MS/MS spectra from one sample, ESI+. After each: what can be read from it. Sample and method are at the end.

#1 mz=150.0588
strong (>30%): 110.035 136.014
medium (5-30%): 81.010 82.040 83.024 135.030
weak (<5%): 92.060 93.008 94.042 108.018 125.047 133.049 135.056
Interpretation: Tentative composition C5H12NO2S+. Some main peaks are unassigned, so the spectrum may be mixed. It comes off at 21 s.

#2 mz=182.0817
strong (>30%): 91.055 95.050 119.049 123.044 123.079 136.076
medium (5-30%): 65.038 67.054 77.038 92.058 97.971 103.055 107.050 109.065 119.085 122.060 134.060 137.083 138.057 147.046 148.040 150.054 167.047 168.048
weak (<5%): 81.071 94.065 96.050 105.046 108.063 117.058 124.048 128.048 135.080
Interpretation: [M+H]+ of C9H11NO3, probably Tyrosine, NC(Cc1ccc(O)cc1)C(=O)O. Class: Carboxylic acids and derivatives. (p = 0.86). It comes off at 23 s.
Peak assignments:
  m/z 148.040 C8H6NO2+ (loss of CH6O)
  m/z 137.083 C8H11NO+•
  m/z 136.076 C8H10NO+ tyrosine immonium
  m/z 134.060 C8H8NO+ (loss of CH4O2)
  m/z 122.060 C7H8NO+ (loss of C2H4O2)
  m/z 119.049 C8H7O+ (loss of CH5NO2)
  m/z 109.065 C7H9O+ from *Cc1ccc(O)cc1
  m/z 107.050 C7H7O+ hydroxybenzyl
  m/z 103.055 C8H7+ (loss of CH5NO3)
  m/z 95.050 C6H7O+ from *c1ccc(O)cc1
  m/z 94.065 C6H8N+ (loss of C3H4O3)
  m/z 91.055 C7H7+ benzyl/tropylium
  m/z 77.038 C6H5+ phenyl
  m/z 67.054 C5H7+
  m/z 65.038 C5H5+
Possible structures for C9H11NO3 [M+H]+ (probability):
  Tyrosine, NC(Cc1ccc(O)cc1)C(=O)O: 86%
  none of these: 14%

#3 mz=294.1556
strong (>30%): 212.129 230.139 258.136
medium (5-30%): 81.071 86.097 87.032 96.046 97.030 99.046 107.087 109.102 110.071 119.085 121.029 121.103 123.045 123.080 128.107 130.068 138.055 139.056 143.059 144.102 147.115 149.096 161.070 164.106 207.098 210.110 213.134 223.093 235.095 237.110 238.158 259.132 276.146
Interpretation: C12H24NO7+; most likely C12H23NO7 as [M+H]+. No structure assigned. (p = 0.76). It comes off at 26 s.
Peak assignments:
  m/z 276.146 C12H22NO6+ (loss of H2O)
  m/z 230.139 C11H20NO4+ (loss of CH2O2 + H2O)
  m/z 212.129 C11H18NO3+ (loss of CH6O4)
  m/z 149.096 C10H13O+
  m/z 144.102 C7H14NO2+
  m/z 138.055 C7H8NO2+
  m/z 128.107 C7H14NO+
  m/z 121.029 C7H5O2+
  m/z 119.085 C9H11+
  m/z 109.102 C8H13+
  m/z 107.087 C8H11+
  m/z 97.030 C5H5O2+
  m/z 86.097 C5H12N+

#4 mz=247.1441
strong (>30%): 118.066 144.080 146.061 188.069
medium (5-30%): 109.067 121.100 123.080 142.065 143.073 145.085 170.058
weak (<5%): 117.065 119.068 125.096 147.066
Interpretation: Tentative composition C14H19N2O2+. This ion alone may not settle the call. (p = 0.69). It comes off at 81 s.
Peak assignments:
  m/z 146.061 C9H8NO+
  m/z 143.073 C10H9N+•
  m/z 142.065 C10H8N+
  m/z 118.066 C8H8N+
  m/z 117.065 C4H9N2O2+

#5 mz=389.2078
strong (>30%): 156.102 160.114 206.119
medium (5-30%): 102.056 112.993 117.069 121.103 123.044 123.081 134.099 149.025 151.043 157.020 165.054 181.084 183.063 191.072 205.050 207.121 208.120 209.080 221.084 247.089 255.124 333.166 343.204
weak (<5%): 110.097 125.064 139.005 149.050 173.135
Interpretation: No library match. No formula scored well. Precursor loses CH2O2 to 343.204. It comes off at 241 s.

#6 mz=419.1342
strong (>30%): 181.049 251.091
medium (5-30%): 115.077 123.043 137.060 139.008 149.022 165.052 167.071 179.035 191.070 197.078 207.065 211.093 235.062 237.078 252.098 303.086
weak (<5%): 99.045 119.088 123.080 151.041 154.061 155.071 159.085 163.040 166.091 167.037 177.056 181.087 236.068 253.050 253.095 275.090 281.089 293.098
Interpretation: C21H23O9+; most likely C21H22O9 as [M+H]+. No structure assigned. (p = 0.84). It comes off at 241 s.
Peak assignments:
  m/z 303.086 C16H15O6+
  m/z 281.089 C10H17O9+
  m/z 253.050 C15H9O4+
  m/z 251.091 C13H15O5+
  m/z 237.078 C12H13O5+
  m/z 235.062 C12H11O5+
  m/z 207.065 C11H11O4+
  m/z 191.070 C11H11O3+
  m/z 181.049 C9H9O4+
  m/z 179.035 C9H7O4+
  m/z 177.056 C10H9O3+
  m/z 167.071 C9H11O3+
  m/z 155.071 C8H11O3+
  m/z 115.077 C6H11O2+
  m/z 99.045 C5H7O2+

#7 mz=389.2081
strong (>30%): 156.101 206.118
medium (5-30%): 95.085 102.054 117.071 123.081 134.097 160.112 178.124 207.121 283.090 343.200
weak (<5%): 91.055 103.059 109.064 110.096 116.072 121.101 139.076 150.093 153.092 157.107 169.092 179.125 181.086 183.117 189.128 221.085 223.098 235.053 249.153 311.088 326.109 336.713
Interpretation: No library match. No formula scored well. Fragments with one fitting formula: 160.112 C11H14N+, 134.097 C9H12N+, 95.085 C7H11+. It comes off at 242 s.

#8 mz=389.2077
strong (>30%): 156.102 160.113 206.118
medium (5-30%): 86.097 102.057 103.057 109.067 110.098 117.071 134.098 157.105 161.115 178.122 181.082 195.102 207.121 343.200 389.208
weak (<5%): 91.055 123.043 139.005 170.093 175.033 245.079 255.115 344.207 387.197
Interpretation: Likely CC(NC(CCc1ccccc1)C(=O)O)C(=O)N1C(C(=O)O)CC2CCCC21 or a close isomer (C21H28N2O5, [M+H]+). Class: Carboxylic acids and derivatives. (p = 0.71). It comes off at 251 s.
Peak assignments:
  m/z 389.208 C21H29N2O5+ (precursor)
  m/z 206.118 C12H16NO2+
  m/z 160.113 C11H14N+
  m/z 156.102 C8H14NO2+
  m/z 117.071 C9H9+
  m/z 91.055 C7H7+
  m/z 86.097 C5H12N+
Possible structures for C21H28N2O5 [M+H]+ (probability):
  CC(NC(CCc1ccccc1)C(=O)O)C(=O)N1C(C(=O)O)CC2CCCC21: 71%
  zabiciprilat, CC(NC(CCc1ccccc1)C(=O)O)C(=O)N1C2CCC(CC2)C1C(=O)O: 10%
  none of these: 19%

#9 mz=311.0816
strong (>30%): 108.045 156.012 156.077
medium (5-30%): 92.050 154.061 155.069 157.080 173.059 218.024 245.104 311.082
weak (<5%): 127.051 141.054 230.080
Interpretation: [M+H]+ of C12H14N4O4S, probably Sulfadimethoxine, COc1cc(NS(=O)(=O)c2ccc(N)cc2)nc(OC)n1. Class: Benzene and substituted derivatives. (p = 0.79). It comes off at 263 s.
Peak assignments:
  m/z 311.082 C12H15N4O4S+ (precursor)
  m/z 245.104 C12H13N4O2+ (loss of H2O2S)
  m/z 218.024 C6H8N3O4S+ from *S(=O)(=O)Nc1cc(OC)nc(OC)n1
  m/z 173.059 C9H7N3O+•
  m/z 156.077 C6H10N3O2+ from *Nc1cc(OC)nc(OC)n1
  m/z 156.012 C6H6NO2S+ from *S(=O)(=O)c1ccc(N)cc1
  m/z 154.061 C6H8N3O2+ from *Nc1cc(OC)nc(OC)n1
  m/z 127.051 C5H7N2O2+
  m/z 108.045 C6H6NO+
  m/z 92.050 C6H6N+ from *c1ccc(N)cc1
Possible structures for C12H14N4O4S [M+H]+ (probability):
  Sulfadimethoxine, COc1cc(NS(=O)(=O)c2ccc(N)cc2)nc(OC)n1: 79%
  sulphamoprine, COc1cc(OC)nc(NS(=O)(=O)c2ccc(N)cc2)n1: 9%
  Sulfadoxine, COc1ncnc(NS(=O)(=O)c2ccc(N)cc2)c1OC: 5%
  none of these: 7%

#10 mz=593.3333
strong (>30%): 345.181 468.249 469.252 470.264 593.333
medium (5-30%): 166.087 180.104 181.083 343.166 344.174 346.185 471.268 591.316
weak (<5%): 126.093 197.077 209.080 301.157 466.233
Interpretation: Tentatively Urobilinogen, CCC1=C(C)C(Cc2[nH]c(Cc3[nH]c(CC4NC(=O)C(C)=C4CC)c(C)c3CCC(=O)O)c(CCC(=O)O)c2C)NC1=O (C33H44N4O6, [M+H]+). Class: Tetrapyrroles and derivatives. (p = 0.58). It comes off at 278 s.
Peak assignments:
  m/z 593.333 C33H45N4O6+ (precursor)
  m/z 470.264 C26H36N3O5+
  m/z 468.249 C26H34N3O5+
  m/z 466.233 C26H32N3O5+
  m/z 345.181 C19H25N2O4+
  m/z 344.174 C19H24N2O4+•
  m/z 343.166 C19H23N2O4+
  m/z 301.157 C17H21N2O3+
  m/z 166.087 C9H12NO2+
Possible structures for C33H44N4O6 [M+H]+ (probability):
  Urobilinogen, CCC1=C(C)C(Cc2[nH]c(Cc3[nH]c(CC4NC(=O)C(C)=C4CC)c(C)c3CCC(=O)O)c(CCC(=O)O)c2C)NC1=O: 58%
  CCC=C(C)C(Cc1[nH]c(C=C2N=C(CC3NC(=O)C(C)=C3CC)C(C)=C2CCC(=O)O)c(CCC(=O)O)c1C)NC=O: 4%
  CCC1=C(C)C(Cc2[nH]c(Cc3[nH]c(CC4NC(=O)C(CC)=C4C)c(C)c3CCC(=O)O)c(CCC(=O)O)c2C)NC1=O: 4%
  none of these: 34%

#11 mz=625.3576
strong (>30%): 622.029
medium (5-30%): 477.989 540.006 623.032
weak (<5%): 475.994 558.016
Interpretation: Tentative composition C34H49N4O7+. This scan alone may not settle the call. Some main peaks are unassigned, so the spectrum may be mixed. It comes off at 280 s.

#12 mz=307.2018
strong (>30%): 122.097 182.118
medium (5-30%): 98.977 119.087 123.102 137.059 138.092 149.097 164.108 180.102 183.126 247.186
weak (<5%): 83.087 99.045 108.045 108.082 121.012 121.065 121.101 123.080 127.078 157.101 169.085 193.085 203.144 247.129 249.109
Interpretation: Tentative composition C17H27N2O3+. (p = 0.51). It comes off at 294 s.
Peak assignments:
  m/z 203.144 C14H19O+
  m/z 182.118 C10H16NO2+
  m/z 180.102 C10H14NO2+
  m/z 164.108 C10H14NO+
  m/z 149.097 C10H13O+
  m/z 138.092 C8H12NO+
  m/z 122.097 C8H12N+
  m/z 121.065 C8H9O+

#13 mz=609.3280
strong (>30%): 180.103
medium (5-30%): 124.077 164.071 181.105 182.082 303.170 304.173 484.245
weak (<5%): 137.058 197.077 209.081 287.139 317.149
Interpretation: C33H45N4O7+; most likely C33H44N4O7 as [M+H]+. No structure assigned. Class: Tetrapyrroles and derivatives. (p = 0.84). It comes off at 304 s.
Peak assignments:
  m/z 484.245 C26H34N3O6+
  m/z 303.170 C17H23N2O3+
  m/z 287.139 C16H19N2O3+
  m/z 182.082 C9H12NO3+
  m/z 180.103 C10H14NO2+
  m/z 164.071 C9H10NO2+
Possible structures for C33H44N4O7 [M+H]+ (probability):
  CCC1=C(C)C(Cc2[nH]c(Cc3[nH]c(CC4NC(=O)C(C)=C4CCO)c(C)c3CCC(=O)O)c(CCC(=O)O)c2C)NC1=O: 30%
  CC=C1C(=O)NC(Cc2[nH]c(Cc3[nH]c(=CC4NC(=O)C(C)C4CC)c(=CO)c3CCC(=O)O)c(CCC(=O)O)c2C)C1C: 4%
  CCC1C(=O)NC(Cc2[nH]c(Cc3[nH]c(C=C4NC(=O)C(C)C4CC)c(C)c3CCC(=O)O)c(CCC(=O)O)c2C)C1=CO: 4%
  none of these: 62%

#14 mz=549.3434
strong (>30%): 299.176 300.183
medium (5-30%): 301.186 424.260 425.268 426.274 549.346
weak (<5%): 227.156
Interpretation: C32H45N4O4+; most likely C32H44N4O4 as [M+H]+. No structure assigned. This scan alone may not settle the call. (p = 0.87). It comes off at 309 s.
Peak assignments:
  m/z 549.346 C32H45N4O4+ (precursor)
  m/z 424.260 C25H34N3O3+
  m/z 300.183 C18H24N2O2+•
  m/z 299.176 C18H23N2O2+

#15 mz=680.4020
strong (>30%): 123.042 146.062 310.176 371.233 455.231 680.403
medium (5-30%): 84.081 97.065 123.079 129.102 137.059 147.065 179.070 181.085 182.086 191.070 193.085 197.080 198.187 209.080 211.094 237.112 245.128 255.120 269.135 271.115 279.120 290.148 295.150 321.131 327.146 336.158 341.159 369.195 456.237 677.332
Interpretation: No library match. No formula scored well. Fragments with one fitting formula: 97.065 C6H9O+, 84.081 C5H10N+. Commonly read as 84.081 (lysine or pipecolate immonium), though other structures fit. It comes off at 340 s.

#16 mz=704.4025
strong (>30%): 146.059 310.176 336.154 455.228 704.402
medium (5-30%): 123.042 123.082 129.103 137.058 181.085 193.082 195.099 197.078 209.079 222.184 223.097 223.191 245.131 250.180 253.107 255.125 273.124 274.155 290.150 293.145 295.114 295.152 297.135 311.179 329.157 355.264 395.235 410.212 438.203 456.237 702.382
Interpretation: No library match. No formula scored well. It comes off at 345 s.

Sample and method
Source given for the study: Homo sapiens
Mass spectrometer: maXis
Preparation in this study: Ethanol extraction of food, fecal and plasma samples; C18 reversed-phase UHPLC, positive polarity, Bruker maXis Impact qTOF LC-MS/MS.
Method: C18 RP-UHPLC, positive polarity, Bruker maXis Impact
Extract: ethanol
Study: CIAO C18-LC-MS/MS Positive Polarity
